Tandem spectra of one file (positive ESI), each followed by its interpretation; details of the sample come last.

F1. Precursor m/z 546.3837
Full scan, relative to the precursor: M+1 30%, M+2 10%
546.3868 (869, precursor), 544.3899 (310), 529.3611 (163, C25H53O11+ (loss of NH3)), 191.1285 (179, C9H19O4+), 177.1136 (185, C8H17O4+), 147.1026 (462, C7H15O3+), 133.0869 (742, C6H13O3+), 103.0759 (522, C5H11O2+), 101.0965 (235, C6H13O+), 89.0601 (999, C4H9O2+)
Best ion formula, uncertain: C25H56NO11+. Estimated probability 0.61. Elutes at 125 s. CE 20.
Ranked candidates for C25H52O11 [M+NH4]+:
- 0.24 CCCCOCCOCCOCCOCCOCCOCCOCCOCCOCCOCCOC
- 0.76 something else

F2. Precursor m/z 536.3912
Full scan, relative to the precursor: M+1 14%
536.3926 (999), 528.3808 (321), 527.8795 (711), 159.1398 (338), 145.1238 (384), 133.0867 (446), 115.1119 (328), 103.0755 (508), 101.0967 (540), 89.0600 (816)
Likely multiply charged ion. This ion alone may not settle the call. Estimated probability 0.90. Elutes at 109 s. CE 20.

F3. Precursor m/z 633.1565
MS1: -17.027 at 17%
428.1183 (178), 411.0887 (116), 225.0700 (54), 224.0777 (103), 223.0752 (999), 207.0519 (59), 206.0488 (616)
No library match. Formula candidates: C28H29N2O15+ 0.08. Elutes at 96 s. CE 20.

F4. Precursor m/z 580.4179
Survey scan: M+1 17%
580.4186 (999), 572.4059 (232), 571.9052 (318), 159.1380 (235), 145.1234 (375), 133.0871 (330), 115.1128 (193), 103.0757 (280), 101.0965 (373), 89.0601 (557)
Likely multiply charged ion. This ion alone may not settle the call. Estimated probability 0.90. Elutes at 110 s. CE 20.

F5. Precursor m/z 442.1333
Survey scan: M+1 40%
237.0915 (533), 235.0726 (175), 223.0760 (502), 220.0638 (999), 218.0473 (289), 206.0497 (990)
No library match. Formula candidates: C26H21ClN3O2+ 0.14. Elutes at 93 s. CE 20.

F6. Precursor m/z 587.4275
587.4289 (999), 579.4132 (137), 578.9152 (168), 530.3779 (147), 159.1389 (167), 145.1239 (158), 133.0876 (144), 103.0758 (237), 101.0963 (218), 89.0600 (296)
Likely multiply charged ion. This ion alone may not settle the call. Estimated probability 0.90. Elutes at 108 s. CE 20.

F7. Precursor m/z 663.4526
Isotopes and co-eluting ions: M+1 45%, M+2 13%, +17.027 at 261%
663.4553 (999, precursor), 608.3948 (156), 607.3904 (418, C38H56O4P+ (loss of C4H8)), 551.3336 (250, C34H48O4P+)
Likely Tris(2,4-di-tert-butylphenyl)phosphate, CC(C)(C)c1ccc(OP(=O)(Oc2ccc(C(C)(C)C)cc2C(C)(C)C)Oc2ccc(C(C)(C)C)cc2C(C)(C)C)c(C(C)(C)C)c1 or a close isomer (C42H63O4P, [M+H]+). This scan alone may not settle the call. Estimated probability 0.73. Elutes at 104 s. CE 20.
Ranked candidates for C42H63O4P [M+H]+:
- 0.42 Tris(2,4-di-tert-butylphenyl)phosphate, CC(C)(C)c1ccc(OP(=O)(Oc2ccc(C(C)(C)C)cc2C(C)(C)C)Oc2ccc(C(C)(C)C)cc2C(C)(C)C)c(C(C)(C)C)c1
- 0.07 tris[3,5-di(butan-2-yl)phenyl] phosphate, CCC(C)c1cc(OP(=O)(Oc2cc(C(C)CC)cc(C(C)CC)c2)Oc2cc(C(C)CC)cc(C(C)CC)c2)cc(C(C)CC)c1
- 0.05 tris(2,6-ditert-butylphenyl) phosphate, CC(C)(C)c1cccc(C(C)(C)C)c1OP(=O)(Oc1c(C(C)(C)C)cccc1C(C)(C)C)Oc1c(C(C)(C)C)cccc1C(C)(C)C
- 0.03 CC(C)(C)c1cc(OP(=O)(Oc2ccc(C(C)(C)C)cc2C(C)(C)C)Oc2ccc(C(C)(C)C)cc2C(C)(C)C)cc(C(C)(C)C)c1
- 0.03 tris(2,5-ditert-butylphenyl) phosphate, CC(C)(C)c1ccc(C(C)(C)C)c(OP(=O)(Oc2cc(C(C)(C)C)ccc2C(C)(C)C)Oc2cc(C(C)(C)C)ccc2C(C)(C)C)c1
- 0.40 something else

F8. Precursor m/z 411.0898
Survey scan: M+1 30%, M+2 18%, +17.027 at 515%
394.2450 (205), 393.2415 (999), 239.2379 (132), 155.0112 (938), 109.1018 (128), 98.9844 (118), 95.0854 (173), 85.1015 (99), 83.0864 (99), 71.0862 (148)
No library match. Formula: undetermined. Small ions: 85.1015 C6H13+, 83.0864 C6H11+, 71.0862 C5H11+. Elutes at 99 s. CE 20.

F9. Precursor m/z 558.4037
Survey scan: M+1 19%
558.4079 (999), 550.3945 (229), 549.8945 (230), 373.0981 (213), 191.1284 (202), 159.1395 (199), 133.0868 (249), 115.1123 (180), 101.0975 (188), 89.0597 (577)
Likely multiply charged ion. This ion alone may not settle the call. Estimated probability 0.90. Elutes at 108 s. CE 20.

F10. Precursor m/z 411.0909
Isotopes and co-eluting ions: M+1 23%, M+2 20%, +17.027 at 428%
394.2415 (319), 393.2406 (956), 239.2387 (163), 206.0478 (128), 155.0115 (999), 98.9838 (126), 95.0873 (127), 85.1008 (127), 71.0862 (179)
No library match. Formula: undetermined. Small ions: 95.0873 C7H11+, 85.1008 C6H13+, 71.0862 C5H11+. Elutes at 103 s. CE 20.

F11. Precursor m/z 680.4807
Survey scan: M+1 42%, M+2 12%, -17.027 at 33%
680.4777 (23, precursor), 665.4620 (101), 664.4598 (476), 663.4547 (999, C42H64O4P+ (loss of NH3)), 608.3975 (90), 607.3942 (182, C38H56O4P+ (loss of C4H11N)), 551.3320 (36)
Tentatively Tris(2,4-di-tert-butylphenyl)phosphate, CC(C)(C)c1ccc(OP(=O)(Oc2ccc(C(C)(C)C)cc2C(C)(C)C)Oc2ccc(C(C)(C)C)cc2C(C)(C)C)c(C(C)(C)C)c1 or a related isomer (C42H63O4P, [M+NH4]+). This ion alone may not settle the call. Estimated probability 0.66. Elutes at 104 s. CE 20.

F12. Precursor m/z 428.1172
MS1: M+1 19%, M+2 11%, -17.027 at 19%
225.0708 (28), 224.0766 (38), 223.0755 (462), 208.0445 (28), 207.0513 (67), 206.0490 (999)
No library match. Formula candidates: C22H22NO6S+ 0.31. Elutes at 98 s. CE 20.

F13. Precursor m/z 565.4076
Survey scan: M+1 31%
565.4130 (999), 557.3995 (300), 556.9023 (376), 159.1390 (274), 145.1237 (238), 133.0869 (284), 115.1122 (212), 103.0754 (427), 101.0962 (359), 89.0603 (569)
Likely multiply charged ion. This ion alone may not settle the call. Estimated probability 0.90. Elutes at 109 s. CE 20.

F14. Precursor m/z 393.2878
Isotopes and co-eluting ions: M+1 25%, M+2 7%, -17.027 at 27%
377.2637 (217), 376.2603 (999, C21H34N3O3+ (loss of NH3)), 149.0246 (28)
[M+NH4]+ of C21H33N3O3; best candidate, uncertain: CC(C)(C)C(=O)Nc1cc(NC(=O)C(C)(C)C)cc(NC(=O)C(C)(C)C)c1. Estimated probability 0.64. Elutes at 108 s. CE 20.
Ranked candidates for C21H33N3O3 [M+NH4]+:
- 0.64 CC(C)(C)C(=O)Nc1cc(NC(=O)C(C)(C)C)cc(NC(=O)C(C)(C)C)c1
- 0.05 N-[3,5-bis(2-methylbutanoylamino)phenyl]-2-methylbutanamide, CCC(C)C(=O)Nc1cc(NC(=O)C(C)CC)cc(NC(=O)C(C)CC)c1
- 0.31 something else

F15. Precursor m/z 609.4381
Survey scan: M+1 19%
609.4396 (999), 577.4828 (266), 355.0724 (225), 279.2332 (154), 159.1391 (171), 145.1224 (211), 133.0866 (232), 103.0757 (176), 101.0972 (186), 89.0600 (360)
Likely multiply charged ion. This ion alone may not settle the call. Estimated probability 0.90. Elutes at 109 s. CE 20.

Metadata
Species: Homo sapiens
Instrument: Bruker Impact II QqTOF
Sample: material: serum; method: HILIC; SeQuant ZIC-pHILIC Column; Bruker Impact II QqTOF; clinical group: compensated NAFLD-related cirrhosis; chromatography: HILIC; SeQuant ZIC-pHILIC Column
Title: Cirrhosis-related metabolomics study
